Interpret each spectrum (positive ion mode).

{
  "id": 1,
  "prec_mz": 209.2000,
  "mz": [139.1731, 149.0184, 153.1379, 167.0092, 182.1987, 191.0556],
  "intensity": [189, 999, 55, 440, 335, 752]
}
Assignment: Likely siloxane background ion. A better scan would help confirm this. (p = 0.93). RT = 31.1 min

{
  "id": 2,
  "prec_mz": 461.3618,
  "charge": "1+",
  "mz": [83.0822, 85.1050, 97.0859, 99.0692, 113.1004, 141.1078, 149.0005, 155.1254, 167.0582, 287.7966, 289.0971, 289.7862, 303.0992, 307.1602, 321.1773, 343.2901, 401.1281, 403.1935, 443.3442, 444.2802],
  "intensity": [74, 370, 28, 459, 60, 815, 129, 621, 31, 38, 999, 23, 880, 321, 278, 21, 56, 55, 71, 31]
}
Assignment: Ion formula probably C29H49O4+. Another ion of the same compound would help confirm this. Much of the strong signal is not assigned to this ion. RT = 31.2 min

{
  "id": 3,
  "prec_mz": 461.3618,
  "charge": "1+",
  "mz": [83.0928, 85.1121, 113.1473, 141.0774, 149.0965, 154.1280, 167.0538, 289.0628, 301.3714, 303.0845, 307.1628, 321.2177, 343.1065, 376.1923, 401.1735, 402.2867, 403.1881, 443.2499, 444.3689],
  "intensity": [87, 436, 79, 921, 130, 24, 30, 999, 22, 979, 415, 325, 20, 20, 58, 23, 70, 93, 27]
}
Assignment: Ion formula probably C29H49O4+. Another ion of the same compound would help confirm this. Much of the strong signal is not assigned to this ion. RT = 31.4 min

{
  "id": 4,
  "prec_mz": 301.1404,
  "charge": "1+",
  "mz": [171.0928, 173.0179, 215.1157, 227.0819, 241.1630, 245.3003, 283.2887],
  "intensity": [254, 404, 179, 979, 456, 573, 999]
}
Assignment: The ion is C16H22NaO4+. Another ion of the same compound would help confirm this. RT = 31.4 min

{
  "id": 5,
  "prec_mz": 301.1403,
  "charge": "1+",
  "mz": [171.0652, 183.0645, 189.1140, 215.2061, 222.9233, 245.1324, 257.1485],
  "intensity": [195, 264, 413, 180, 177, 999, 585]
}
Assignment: The ion is C16H22NaO4+. Another ion of the same compound would help confirm this. RT = 31.7 min

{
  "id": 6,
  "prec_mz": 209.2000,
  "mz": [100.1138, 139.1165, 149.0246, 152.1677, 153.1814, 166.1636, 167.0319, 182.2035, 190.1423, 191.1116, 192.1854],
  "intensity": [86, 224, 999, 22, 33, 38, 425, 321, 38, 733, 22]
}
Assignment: Ion formula probably C13H25N2+. A better scan would help confirm this. Much of the strong signal is not assigned to this ion. RT = 31.7 min

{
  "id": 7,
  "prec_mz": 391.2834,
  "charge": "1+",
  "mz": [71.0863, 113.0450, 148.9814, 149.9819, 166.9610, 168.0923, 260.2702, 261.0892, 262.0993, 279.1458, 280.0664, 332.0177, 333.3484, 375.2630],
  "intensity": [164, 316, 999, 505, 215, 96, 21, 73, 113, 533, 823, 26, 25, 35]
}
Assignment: Ion formula probably C24H39O4+. Much of the strong signal is not assigned to this ion. RT = 32.0 min

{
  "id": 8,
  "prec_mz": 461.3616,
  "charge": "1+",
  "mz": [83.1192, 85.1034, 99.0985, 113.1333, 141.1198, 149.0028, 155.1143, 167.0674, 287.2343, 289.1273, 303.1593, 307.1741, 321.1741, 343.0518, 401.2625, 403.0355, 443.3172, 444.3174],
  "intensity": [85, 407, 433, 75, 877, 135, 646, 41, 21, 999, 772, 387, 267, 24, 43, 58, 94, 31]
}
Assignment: Ion formula probably C29H49O4+. Another ion of the same compound would help confirm this. Much of the strong signal is not assigned to this ion. RT = 32.0 min

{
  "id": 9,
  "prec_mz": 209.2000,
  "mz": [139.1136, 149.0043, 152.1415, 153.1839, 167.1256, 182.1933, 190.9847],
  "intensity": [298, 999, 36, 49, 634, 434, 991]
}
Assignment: Ion formula probably C13H25N2+. A better scan would help confirm this. Much of the strong signal is not assigned to this ion. RT = 32.1 min

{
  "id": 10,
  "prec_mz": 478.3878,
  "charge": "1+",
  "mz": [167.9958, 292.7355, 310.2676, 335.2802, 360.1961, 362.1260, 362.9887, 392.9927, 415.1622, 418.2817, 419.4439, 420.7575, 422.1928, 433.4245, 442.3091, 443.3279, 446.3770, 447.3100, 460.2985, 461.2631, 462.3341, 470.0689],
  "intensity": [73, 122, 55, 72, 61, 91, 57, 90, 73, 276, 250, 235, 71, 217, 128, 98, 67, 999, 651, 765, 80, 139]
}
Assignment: Ion formula probably C29H52NO4+. Much of the strong signal is not assigned to this ion. RT = 32.2 min

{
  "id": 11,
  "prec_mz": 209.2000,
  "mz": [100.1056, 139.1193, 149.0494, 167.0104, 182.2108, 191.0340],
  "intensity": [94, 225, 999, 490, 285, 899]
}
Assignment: Likely siloxane background ion. A better scan would help confirm this. (p = 0.91). RT = 32.3 min

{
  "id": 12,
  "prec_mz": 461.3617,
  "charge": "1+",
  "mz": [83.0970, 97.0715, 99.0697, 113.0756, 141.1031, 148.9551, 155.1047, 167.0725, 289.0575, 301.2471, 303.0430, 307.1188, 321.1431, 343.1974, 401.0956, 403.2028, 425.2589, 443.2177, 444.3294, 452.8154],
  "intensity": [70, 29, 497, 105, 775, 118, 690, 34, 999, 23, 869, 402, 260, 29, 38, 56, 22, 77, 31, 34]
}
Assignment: Ion formula probably C29H49O4+. A better scan would help confirm this. Much of the strong signal is not assigned to this ion. RT = 32.4 min

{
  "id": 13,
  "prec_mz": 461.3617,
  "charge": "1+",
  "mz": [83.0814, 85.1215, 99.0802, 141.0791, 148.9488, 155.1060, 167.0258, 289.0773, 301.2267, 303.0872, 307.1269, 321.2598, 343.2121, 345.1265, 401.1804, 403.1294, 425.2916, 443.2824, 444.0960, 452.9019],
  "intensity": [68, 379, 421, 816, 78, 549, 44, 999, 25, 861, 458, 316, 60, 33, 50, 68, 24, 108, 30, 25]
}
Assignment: Ion formula probably C29H49O4+. A better scan would help confirm this. Much of the strong signal is not assigned to this ion. RT = 32.5 min

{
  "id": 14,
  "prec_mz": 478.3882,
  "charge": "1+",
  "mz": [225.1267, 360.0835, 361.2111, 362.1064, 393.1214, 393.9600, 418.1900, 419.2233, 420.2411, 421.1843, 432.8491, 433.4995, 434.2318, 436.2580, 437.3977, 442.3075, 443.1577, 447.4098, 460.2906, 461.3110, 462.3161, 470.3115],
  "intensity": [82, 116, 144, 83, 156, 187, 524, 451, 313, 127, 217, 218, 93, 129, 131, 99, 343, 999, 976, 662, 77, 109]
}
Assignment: Ion formula probably C29H52NO4+. Much of the strong signal is not assigned to this ion. RT = 32.6 min

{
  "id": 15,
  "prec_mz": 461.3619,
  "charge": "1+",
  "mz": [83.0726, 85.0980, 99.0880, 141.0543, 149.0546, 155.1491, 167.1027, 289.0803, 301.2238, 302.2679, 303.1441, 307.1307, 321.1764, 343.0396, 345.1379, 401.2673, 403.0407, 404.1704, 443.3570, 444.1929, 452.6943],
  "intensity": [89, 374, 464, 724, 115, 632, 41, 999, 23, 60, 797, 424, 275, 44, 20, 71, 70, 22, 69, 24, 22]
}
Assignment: Ion formula probably C29H49O4+. A better scan would help confirm this. Much of the strong signal is not assigned to this ion. RT = 32.7 min

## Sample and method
Instrument: LTQ Velos ETD
Study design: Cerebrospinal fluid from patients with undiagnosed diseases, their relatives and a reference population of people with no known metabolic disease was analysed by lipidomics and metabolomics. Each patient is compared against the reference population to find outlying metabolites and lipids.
Sample metadata: run type: pooled QC; method: LC-MS/MS lipidomics, positive mode
Data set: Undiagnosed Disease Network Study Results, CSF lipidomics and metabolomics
